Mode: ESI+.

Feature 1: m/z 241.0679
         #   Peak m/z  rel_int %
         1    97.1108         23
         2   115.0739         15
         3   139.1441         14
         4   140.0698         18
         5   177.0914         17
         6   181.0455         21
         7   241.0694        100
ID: Tentative composition C9H14NaO6+. Eluted at 179 s.

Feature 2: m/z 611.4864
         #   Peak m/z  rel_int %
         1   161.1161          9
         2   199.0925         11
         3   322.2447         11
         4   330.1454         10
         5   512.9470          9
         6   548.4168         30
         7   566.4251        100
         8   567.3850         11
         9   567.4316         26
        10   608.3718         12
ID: Mass differences fit C2H7N to 566.4251. Eluted at 181 s.

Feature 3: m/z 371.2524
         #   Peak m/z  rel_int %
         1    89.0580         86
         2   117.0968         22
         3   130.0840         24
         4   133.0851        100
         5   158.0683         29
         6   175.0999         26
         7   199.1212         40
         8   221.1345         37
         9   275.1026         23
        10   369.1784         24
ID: By mass alone: 89.0580 C4H9O2+. Eluted at 188 s.

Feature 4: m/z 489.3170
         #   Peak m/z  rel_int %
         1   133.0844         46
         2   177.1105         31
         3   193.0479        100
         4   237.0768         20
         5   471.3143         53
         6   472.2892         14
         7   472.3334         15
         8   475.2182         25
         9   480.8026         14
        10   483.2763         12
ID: Mass differences fit NH3 to 472.2892. Eluted at 204 s.

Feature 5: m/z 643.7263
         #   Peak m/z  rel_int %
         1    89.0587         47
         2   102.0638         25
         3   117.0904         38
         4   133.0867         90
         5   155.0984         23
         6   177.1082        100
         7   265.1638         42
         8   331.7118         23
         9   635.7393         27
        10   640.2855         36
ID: By mass alone: 89.0587 C4H9O2+. Eluted at 238 s.

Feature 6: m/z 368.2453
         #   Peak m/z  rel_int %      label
         1   167.1059        100 C10H15O2+
         2   243.2044         19
         3   269.1828         29
         4   287.1968         52 C19H27O2+ (CH7NO3 lost)
         5   288.2027         20
         6   321.2024         69 C19H29O4+ (CH5NO lost)
         7   322.2017         21 C18H28NO4+ (C2H6O lost)
         8   333.2045         31 C20H29O4+ (H2O + NH3 lost)
         9   349.1892         32
        10   351.2127         25 C20H31O5+ (NH3 lost)
ID: Tentative composition C20H34NO5+. Estimated probability 0.62. Eluted at 280 s.

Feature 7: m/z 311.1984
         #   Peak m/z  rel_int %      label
         1    85.1011         29   C6H13+
         2    98.9832         44   H4O4P+
         3   143.0085        100 C2H8O5P+ (C12H24 lost)
         4   167.1065         20 C10H15O2+ (C4H17O3P lost)
         5   182.0591         17
         6   193.0275         23
         7   247.1660         20
         8   255.8727         23
         9   269.1639         17
        10   273.1815         18
ID: Tentative composition C14H32O5P+. Estimated probability 0.53. Eluted at 307 s.
Chance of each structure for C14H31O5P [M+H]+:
46% 2-dodecoxyethyl dihydrogen phosphate, CCCCCCCCCCCCOCCOP(=O)(O)O
54% none of these

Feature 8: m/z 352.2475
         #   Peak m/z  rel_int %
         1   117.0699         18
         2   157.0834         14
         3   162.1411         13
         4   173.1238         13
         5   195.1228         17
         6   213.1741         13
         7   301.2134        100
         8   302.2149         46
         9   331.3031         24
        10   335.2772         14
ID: Tentative composition C20H34NO4+. Eluted at 355 s.

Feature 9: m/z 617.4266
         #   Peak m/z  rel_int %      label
         1    89.0581         11  C4H9O2+
         2   133.0838         34
         3   177.1092         22
         4   221.1344          7  C17H17+
         5   247.2050         22 C17H27O+
         6   265.1660          7 C12H25O6+
         7   291.2312         21 C19H31O2+
         8   335.2574          7 C21H35O3+
         9   491.2813          9 C24H43O10+ (C9H18 lost)
        10   617.4233        100 C33H61O10+ precursor
ID: Ion formula C33H61O10+; adduct and structure open. Estimated probability 1.00. Eluted at 389 s.

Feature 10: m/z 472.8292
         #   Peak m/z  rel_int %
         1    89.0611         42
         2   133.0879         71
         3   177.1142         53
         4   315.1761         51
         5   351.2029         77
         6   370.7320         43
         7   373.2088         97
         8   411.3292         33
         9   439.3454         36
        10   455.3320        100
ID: By mass alone: 89.0611 C4H9O2+. Eluted at 406 s.

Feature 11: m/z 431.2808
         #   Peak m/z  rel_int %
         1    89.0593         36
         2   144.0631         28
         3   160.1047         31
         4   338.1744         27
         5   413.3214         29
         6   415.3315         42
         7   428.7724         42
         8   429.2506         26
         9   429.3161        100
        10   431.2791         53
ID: By mass alone: 89.0593 C4H9O2+. Eluted at 409 s.

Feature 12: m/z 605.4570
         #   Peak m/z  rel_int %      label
         1   109.1001          5   C8H13+
         2   149.1321          6  C11H17+
         3   175.1473          6  C13H19+
         4   187.1448          5
         5   257.2250        100  C19H29+
         6   258.2267         17
         7   259.2289          6
         8   303.2302         33 C20H31O2+
         9   304.2314          9
        10   603.4258          6
ID: Tentative composition C40H61O4+. Estimated probability 0.84. Eluted at 420 s.

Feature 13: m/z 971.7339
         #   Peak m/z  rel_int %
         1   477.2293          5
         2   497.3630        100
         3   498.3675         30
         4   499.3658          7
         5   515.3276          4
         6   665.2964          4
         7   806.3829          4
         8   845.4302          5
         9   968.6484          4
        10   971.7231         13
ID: Tentative composition C60H100NaO8+. Another ion of the same compound would help confirm this. Estimated probability 0.75. Eluted at 436 s.

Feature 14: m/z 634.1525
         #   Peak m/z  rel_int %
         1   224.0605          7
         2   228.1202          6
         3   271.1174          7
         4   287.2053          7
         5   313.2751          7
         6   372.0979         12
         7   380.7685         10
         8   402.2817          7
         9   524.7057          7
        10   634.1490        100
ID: Tentative composition C27H30NaO16+. What was isolated is the M+1 isotope of that ion. Eluted at 494 s.

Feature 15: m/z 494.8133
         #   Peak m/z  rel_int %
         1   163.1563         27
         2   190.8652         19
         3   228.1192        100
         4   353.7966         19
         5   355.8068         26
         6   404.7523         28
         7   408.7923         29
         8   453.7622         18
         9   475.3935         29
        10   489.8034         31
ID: Mass differences fit C2H8NO4P to 353.7966. By mass alone: 163.1563 C6H19N4O+. Eluted at 536 s.

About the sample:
Sample origin: Homo sapiens
Instrument: maXis
Preparation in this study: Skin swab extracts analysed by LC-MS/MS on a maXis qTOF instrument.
Material: skin swab extract
Study: skin swabs
